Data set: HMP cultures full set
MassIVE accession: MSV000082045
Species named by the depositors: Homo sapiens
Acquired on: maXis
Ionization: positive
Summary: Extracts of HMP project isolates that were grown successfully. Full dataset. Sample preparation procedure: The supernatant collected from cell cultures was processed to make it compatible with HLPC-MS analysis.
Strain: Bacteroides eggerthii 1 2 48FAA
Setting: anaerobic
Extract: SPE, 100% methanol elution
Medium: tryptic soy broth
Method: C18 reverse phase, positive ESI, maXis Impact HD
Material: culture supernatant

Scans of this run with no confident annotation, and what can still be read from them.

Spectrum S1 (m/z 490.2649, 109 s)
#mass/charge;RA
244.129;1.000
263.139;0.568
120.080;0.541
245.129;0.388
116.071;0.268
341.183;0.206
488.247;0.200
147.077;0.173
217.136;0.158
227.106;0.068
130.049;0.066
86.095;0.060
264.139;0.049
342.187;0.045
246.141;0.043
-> Ion formula probably C24H36N5O6+.
Peak formulas, by exact mass: 263.139 = C14H19N2O3+; 245.129 = C14H17N2O2+; 244.129 = C10H18N3O4+; 227.106 = C15H15O2+; 147.077 = C8H9N3+•; 130.049 = C5H8NO3+; 116.071 = C5H10NO2+; 86.095 = C5H12N+

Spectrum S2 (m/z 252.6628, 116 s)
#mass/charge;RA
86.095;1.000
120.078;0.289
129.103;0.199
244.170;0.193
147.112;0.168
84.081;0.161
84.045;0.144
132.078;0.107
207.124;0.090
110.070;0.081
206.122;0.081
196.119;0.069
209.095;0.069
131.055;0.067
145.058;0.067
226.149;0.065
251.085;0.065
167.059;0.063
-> No confident formula. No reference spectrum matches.

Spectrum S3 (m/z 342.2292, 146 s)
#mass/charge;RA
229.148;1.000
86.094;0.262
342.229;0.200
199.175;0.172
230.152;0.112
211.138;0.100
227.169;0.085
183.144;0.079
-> Ion formula probably C18H32NO5+. This spectrum alone may not be enough to confirm it.

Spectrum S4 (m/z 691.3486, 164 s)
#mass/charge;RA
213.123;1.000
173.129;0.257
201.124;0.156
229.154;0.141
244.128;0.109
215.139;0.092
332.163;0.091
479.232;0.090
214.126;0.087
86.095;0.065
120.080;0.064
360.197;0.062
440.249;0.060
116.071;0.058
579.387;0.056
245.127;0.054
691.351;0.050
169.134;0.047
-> By mass alone: 116.071 C5H10NO2+, 86.095 C5H12N+. No confident formula. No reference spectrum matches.

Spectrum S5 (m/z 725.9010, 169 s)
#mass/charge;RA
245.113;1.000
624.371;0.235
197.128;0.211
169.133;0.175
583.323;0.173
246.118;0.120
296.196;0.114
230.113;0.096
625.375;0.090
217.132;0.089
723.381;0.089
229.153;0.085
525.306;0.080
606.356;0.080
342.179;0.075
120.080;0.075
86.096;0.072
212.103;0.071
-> By mass alone: 86.096 C5H12N+. No confident formula. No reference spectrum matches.

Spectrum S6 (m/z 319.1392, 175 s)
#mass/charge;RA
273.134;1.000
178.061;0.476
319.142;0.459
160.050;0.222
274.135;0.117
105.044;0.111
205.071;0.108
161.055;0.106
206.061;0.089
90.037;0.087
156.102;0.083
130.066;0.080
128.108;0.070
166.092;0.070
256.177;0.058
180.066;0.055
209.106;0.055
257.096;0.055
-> Likely formula C15H18N4O4 ([M+H]+, ion C15H19N4O4+). This scan alone may not settle the call.
Peak formulas, by exact mass: 319.142 = C15H19N4O4+ (precursor); 273.134 = C14H17N4O2+ (loss of CH2O2); 209.106 = C14H13N2+; 206.061 = C14H8NO+; 205.071 = C9H9N4O2+; 178.061 = C8H8N3O2+; 160.050 = C8H6N3O+; 156.102 = C8H14NO2+; 130.066 = C9H8N+; 105.044 = C6H5N2+
